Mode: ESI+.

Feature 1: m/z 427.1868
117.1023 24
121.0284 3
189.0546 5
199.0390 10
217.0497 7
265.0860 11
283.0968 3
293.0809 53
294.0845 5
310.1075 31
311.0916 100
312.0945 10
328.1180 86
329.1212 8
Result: C23H27N2O6+; most likely C23H26N2O6 as [M+H]+. No structure assigned. It comes off at 0.7 min.
Peak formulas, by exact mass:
- m/z 117.1023 C5H13N2O+
- m/z 189.0546 C11H9O3+
- m/z 199.0390 C12H7O3+
- m/z 217.0497 C12H9O4+
- m/z 265.0860 C17H13O3+
- m/z 293.0809 C18H13O4+
- m/z 310.1075 C18H16NO4+
- m/z 311.0916 C18H15O5+
- m/z 328.1180 C18H18NO5+ (C5H9NO lost)

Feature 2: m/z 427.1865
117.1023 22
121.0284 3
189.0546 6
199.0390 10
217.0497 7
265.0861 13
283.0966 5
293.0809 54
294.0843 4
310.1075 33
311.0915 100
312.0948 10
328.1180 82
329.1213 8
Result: C23H27N2O6+; most likely C23H26N2O6 as [M+H]+. No structure assigned. It comes off at 0.8 min.
Peak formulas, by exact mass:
- m/z 117.1023 C5H13N2O+
- m/z 189.0546 C11H9O3+
- m/z 199.0390 C12H7O3+
- m/z 217.0497 C12H9O4+
- m/z 265.0861 C17H13O3+
- m/z 283.0966 C17H15O4+
- m/z 293.0809 C18H13O4+
- m/z 310.1075 C18H16NO4+
- m/z 311.0915 C18H15O5+
- m/z 328.1180 C18H18NO5+ (C5H9NO lost)

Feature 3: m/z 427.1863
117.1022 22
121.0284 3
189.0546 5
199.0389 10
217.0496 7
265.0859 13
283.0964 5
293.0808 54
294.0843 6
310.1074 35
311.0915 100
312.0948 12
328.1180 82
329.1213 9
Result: C23H27N2O6+; most likely C23H26N2O6 as [M+H]+. No structure assigned. It comes off at 0.9 min.
Peak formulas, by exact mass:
- m/z 117.1022 C5H13N2O+
- m/z 189.0546 C11H9O3+
- m/z 199.0389 C12H7O3+
- m/z 217.0496 C12H9O4+
- m/z 265.0859 C17H13O3+
- m/z 283.0964 C17H15O4+
- m/z 293.0808 C18H13O4+
- m/z 310.1074 C18H16NO4+
- m/z 311.0915 C18H15O5+
- m/z 328.1180 C18H18NO5+ (C5H9NO lost)

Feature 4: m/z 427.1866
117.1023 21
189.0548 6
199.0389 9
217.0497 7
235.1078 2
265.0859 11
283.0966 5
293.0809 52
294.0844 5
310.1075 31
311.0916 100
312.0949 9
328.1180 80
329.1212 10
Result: C23H27N2O6+; most likely C23H26N2O6 as [M+H]+. No structure assigned. It comes off at 1.1 min.
Peak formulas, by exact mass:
- m/z 117.1023 C5H13N2O+
- m/z 189.0548 C11H9O3+
- m/z 199.0389 C12H7O3+
- m/z 217.0497 C12H9O4+
- m/z 265.0859 C17H13O3+
- m/z 283.0966 C17H15O4+
- m/z 293.0809 C18H13O4+
- m/z 310.1075 C18H16NO4+
- m/z 311.0916 C18H15O5+
- m/z 328.1180 C18H18NO5+ (C5H9NO lost)

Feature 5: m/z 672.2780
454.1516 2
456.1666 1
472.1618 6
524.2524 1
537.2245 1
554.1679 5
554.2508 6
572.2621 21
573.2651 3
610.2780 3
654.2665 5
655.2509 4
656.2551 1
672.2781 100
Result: Neutral losses: NH3 to 655.2509, H2O to 654.2665. It comes off at 1.4 min.

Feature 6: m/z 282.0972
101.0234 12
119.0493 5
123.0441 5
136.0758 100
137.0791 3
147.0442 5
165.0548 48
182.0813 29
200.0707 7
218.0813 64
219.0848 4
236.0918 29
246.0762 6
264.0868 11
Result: [M+H]+ of C13H15NO6, probably O=C(O)CCC(=O)NC(Cc1ccc(O)cc1)C(=O)O. It comes off at 1.4 min.
Structure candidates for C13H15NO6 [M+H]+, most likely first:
- O=C(O)CCC(=O)NC(Cc1ccc(O)cc1)C(=O)O 0.74
- none of these 0.26
Peak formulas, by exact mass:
- m/z 101.0234 C4H5O3+ (piece *C(=O)CCC(=O)O)
- m/z 119.0493 C8H7O+
- m/z 123.0441 C7H7O2+
- m/z 136.0758 C8H10NO+ tyrosine immonium
- m/z 147.0442 C9H7O2+
- m/z 165.0548 C9H9O3+ (piece *C(Cc1ccc(O)cc1)C(=O)O)
- m/z 182.0813 C9H12NO3+ (piece *NC(Cc1ccc(O)cc1)C(=O)O)
- m/z 200.0707 C12H10NO2+ (CH6O4 lost)
- m/z 218.0813 C12H12NO3+ (CH2O2 + H2O lost)
- m/z 236.0918 C12H14NO4+ (CH2O2 lost)
- m/z 246.0762 C13H12NO4+ (2 H2O lost)
- m/z 264.0868 C13H14NO5+ (H2O lost)

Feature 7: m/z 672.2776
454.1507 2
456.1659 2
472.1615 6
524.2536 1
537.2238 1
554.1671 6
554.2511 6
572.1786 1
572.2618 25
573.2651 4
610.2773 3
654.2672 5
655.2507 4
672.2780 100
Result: Neutral losses: NH3 to 655.2507, H2O to 654.2672. It comes off at 1.5 min.

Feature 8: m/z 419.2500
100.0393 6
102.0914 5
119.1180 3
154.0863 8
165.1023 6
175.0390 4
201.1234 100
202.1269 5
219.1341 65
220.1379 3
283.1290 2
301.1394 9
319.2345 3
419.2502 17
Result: Tentatively bisucaberin B, NCCCCCN(O)C(=O)CCC(=O)NCCCCCN(O)C(=O)CCC(=O)O (C18H34N4O7, [M+H]+). It comes off at 1.5 min.
Structure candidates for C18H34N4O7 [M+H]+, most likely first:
- bisucaberin B, NCCCCCN(O)C(=O)CCC(=O)NCCCCCN(O)C(=O)CCC(=O)O 0.53
- none of these 0.47
Peak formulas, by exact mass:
- m/z 100.0393 C4H6NO2+
- m/z 102.0914 C5H12NO+
- m/z 154.0863 C8H12NO2+
- m/z 165.1023 C9H13N2O+
- m/z 201.1234 C9H17N2O3+
- m/z 219.1341 C9H19N2O4+
- m/z 301.1394 C13H21N2O6+
- m/z 419.2502 C18H35N4O7+ (precursor)

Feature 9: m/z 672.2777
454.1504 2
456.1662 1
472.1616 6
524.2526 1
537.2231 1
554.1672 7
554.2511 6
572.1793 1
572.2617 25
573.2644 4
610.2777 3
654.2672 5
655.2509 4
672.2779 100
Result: Neutral losses: NH3 to 655.2509, H2O to 654.2672. It comes off at 1.5 min.

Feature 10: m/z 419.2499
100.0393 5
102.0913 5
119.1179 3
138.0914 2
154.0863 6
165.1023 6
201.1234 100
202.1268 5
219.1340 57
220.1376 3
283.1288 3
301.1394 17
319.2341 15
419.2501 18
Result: Tentatively bisucaberin B, NCCCCCN(O)C(=O)CCC(=O)NCCCCCN(O)C(=O)CCC(=O)O (C18H34N4O7, [M+H]+). Likely class: Fatty Acyls. It comes off at 1.5 min.
Structure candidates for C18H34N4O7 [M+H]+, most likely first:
- bisucaberin B, NCCCCCN(O)C(=O)CCC(=O)NCCCCCN(O)C(=O)CCC(=O)O 0.57
- none of these 0.43
Peak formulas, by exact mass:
- m/z 100.0393 C4H6NO2+
- m/z 102.0913 C5H12NO+
- m/z 154.0863 C8H12NO2+
- m/z 165.1023 C9H13N2O+
- m/z 201.1234 C9H17N2O3+
- m/z 219.1340 C9H19N2O4+
- m/z 301.1394 C13H21N2O6+
- m/z 319.2341 C14H31N4O4+
- m/z 419.2501 C18H35N4O7+ (precursor)

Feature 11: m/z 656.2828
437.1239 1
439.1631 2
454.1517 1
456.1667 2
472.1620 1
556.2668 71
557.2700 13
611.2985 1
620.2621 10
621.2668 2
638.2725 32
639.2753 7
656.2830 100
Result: Neutral losses: H2O to 638.2725, 2 H2O to 620.2621. It comes off at 1.6 min.

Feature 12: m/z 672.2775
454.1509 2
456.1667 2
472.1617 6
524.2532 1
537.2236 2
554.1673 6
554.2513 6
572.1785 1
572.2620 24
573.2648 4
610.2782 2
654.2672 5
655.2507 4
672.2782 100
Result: Tentative formulas, best first: C28H47N3NaO12S+ (score 0.08, explains 97%). Neutral losses: NH3 to 655.2507, H2O to 654.2672. It comes off at 1.6 min.

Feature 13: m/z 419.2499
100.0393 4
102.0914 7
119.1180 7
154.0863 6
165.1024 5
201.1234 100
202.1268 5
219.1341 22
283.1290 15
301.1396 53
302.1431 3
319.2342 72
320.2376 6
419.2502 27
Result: Tentatively bisucaberin B, NCCCCCN(O)C(=O)CCC(=O)NCCCCCN(O)C(=O)CCC(=O)O (C18H34N4O7, [M+H]+). It comes off at 1.6 min.
Structure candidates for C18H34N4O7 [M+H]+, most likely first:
- bisucaberin B, NCCCCCN(O)C(=O)CCC(=O)NCCCCCN(O)C(=O)CCC(=O)O 0.60
- none of these 0.40
Peak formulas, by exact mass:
- m/z 102.0914 C5H12NO+
- m/z 119.1180 C5H15N2O+
- m/z 154.0863 C8H12NO2+
- m/z 165.1024 C9H13N2O+
- m/z 201.1234 C9H17N2O3+
- m/z 219.1341 C9H19N2O4+
- m/z 301.1396 C13H21N2O6+
- m/z 319.2342 C14H31N4O4+
- m/z 419.2502 C18H35N4O7+ (precursor)

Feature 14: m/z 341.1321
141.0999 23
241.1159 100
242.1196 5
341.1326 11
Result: Tentative composition C13H22N2NaO7+. It comes off at 1.7 min.
Peak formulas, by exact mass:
- m/z 141.0999 C5H14N2NaO+
- m/z 241.1159 C9H18N2NaO4+
- m/z 341.1326 C13H22N2NaO7+ (precursor)

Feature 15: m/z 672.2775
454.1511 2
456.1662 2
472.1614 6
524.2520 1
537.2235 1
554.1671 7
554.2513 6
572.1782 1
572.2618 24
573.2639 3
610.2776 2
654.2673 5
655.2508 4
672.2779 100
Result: Neutral losses: NH3 to 655.2508, H2O to 654.2673. It comes off at 1.7 min.

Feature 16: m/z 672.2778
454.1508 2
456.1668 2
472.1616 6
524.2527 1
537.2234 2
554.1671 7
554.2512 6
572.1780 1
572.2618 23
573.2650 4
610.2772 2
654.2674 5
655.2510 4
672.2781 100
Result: Neutral losses: NH3 to 655.2510, H2O to 654.2674. It comes off at 1.8 min.

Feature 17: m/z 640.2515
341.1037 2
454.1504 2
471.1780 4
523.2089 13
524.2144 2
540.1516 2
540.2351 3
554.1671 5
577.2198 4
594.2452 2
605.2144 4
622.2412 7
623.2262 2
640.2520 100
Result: Tentative formulas, best first: C33H42N3O6S2+ (score 0.16, explains 100%). Neutral losses: NH3 to 623.2262, H2O to 622.2412, H2O + NH3 to 605.2144, CH2O2 to 594.2452. It comes off at 1.8 min.

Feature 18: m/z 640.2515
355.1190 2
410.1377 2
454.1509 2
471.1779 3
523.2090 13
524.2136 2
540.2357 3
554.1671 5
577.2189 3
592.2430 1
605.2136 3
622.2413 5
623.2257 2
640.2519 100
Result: Tentative formulas, best first: C33H42N3O6S2+ (score 0.16, explains 100%). Neutral losses: NH3 to 623.2257, H2O to 622.2413, H2O + NH3 to 605.2136. It comes off at 1.9 min.

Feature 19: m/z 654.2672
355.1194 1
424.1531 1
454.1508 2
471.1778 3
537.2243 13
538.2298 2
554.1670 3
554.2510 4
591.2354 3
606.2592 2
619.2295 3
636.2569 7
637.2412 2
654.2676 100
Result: Tentative formulas, best first: C33H40N3O11+ (score 0.39, explains 93%); C34H44N3O6S2+ (score 0.15, explains 100%). Neutral losses: NH3 to 637.2412, H2O to 636.2569, H2O + NH3 to 619.2295. It comes off at 2.0 min.

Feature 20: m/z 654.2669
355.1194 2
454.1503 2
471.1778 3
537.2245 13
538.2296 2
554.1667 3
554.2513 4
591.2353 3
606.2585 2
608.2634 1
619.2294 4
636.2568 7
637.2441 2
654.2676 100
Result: Neutral losses: H2O to 636.2568, H2O + NH3 to 619.2294. It comes off at 2.0 min.

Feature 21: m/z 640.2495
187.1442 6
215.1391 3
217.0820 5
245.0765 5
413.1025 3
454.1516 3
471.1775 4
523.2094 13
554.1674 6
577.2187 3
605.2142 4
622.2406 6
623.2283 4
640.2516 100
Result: Not annotated. It comes off at 2.1 min.

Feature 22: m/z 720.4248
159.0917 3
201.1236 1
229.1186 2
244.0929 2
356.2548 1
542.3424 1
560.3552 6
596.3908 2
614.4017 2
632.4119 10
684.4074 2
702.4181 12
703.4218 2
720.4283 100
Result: Small ions: 159.0917 C10H11N2+. Commonly read as 159.0917 (tryptophan immonium), though other structures fit. It comes off at 2.2 min.

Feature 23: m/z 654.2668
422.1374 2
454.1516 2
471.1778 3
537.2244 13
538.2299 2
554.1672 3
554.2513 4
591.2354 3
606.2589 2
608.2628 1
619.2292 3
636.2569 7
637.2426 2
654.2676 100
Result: Tentative formulas, best first: C34H44N3O6S2+ (score 0.14, explains 95%). Neutral losses: H2O to 636.2569, H2O + NH3 to 619.2292, CH2O2 to 608.2628. It comes off at 2.2 min.

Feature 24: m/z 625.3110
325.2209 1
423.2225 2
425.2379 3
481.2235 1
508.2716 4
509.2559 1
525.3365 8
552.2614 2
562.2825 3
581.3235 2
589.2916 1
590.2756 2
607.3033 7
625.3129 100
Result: No confident match or formula. It comes off at 2.2 min.

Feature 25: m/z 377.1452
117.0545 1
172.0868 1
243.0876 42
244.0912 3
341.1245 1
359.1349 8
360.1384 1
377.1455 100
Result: [M+H]+ of C17H20N4O6, probably Riboflavin, Cc1cc2nc3c(=O)[nH]c(=O)nc-3n(CC(O)C(O)C(O)CO)c2cc1C. It comes off at 2.2 min.
Structure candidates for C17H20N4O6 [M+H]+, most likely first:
- Riboflavin, Cc1cc2nc3c(=O)[nH]c(=O)nc-3n(CC(O)C(O)C(O)CO)c2cc1C 0.90
- none of these 0.10
Peak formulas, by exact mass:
- m/z 243.0876 C12H11N4O2+ (piece *n1c2nc(=O)[nH]c(=O)c-2nc2cc(C)c(C)cc21)
- m/z 359.1349 C17H19N4O5+ (H2O lost)
- m/z 377.1455 C17H21N4O6+ (precursor)

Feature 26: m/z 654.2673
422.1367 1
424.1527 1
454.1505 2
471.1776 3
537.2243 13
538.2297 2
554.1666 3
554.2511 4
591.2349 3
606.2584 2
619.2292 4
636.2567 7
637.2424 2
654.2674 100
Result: Tentative formulas, best first: C34H44N3O6S2+ (score 0.13, explains 100%). Neutral losses: H2O to 636.2567, H2O + NH3 to 619.2292. It comes off at 2.3 min.

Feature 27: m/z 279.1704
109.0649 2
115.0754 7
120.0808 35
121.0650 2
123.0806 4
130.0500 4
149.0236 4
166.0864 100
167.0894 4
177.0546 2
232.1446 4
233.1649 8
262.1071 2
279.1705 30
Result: [M+H]+ of C15H22N2O3; a weak lead is H-Leu-Phe-OH, CC(C)CC(N)C(=O)NC(Cc1ccccc1)C(=O)O or something close to it. Likely class: Carboxylic acids and derivatives. It comes off at 2.4 min.
Peak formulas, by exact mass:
- m/z 115.0754 C6H11O2+
- m/z 120.0808 C8H10N+
- m/z 166.0864 C9H12NO2+
- m/z 233.1649 C14H21N2O+ (CH2O2 lost)
- m/z 279.1705 C15H23N2O3+ (precursor)

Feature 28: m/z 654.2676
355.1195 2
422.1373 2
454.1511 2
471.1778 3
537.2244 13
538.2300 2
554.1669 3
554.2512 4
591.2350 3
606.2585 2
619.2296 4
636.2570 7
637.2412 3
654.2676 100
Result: Tentative formulas, best first: C33H40N3O11+ (score 0.34, explains 93%). Neutral losses: NH3 to 637.2412, H2O to 636.2570, H2O + NH3 to 619.2296. It comes off at 2.4 min.

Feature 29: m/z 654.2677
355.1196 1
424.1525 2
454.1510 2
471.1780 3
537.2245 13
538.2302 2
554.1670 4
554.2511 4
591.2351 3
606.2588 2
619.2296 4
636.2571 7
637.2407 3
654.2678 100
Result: Tentative formulas, best first: C33H40N3O11+ (score 0.39, explains 93%). Neutral losses: NH3 to 637.2407, H2O to 636.2571, H2O + NH3 to 619.2296. It comes off at 2.5 min.

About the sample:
Organism: Streptomyces sp.
Mass spectrometer: Q Exactive
Sample metadata: extract: methanol; time: 14 days; method: C18 reversed phase, positive mode DDA, Q Exactive; material: culture extract; medium: ISP-2 agar
Title: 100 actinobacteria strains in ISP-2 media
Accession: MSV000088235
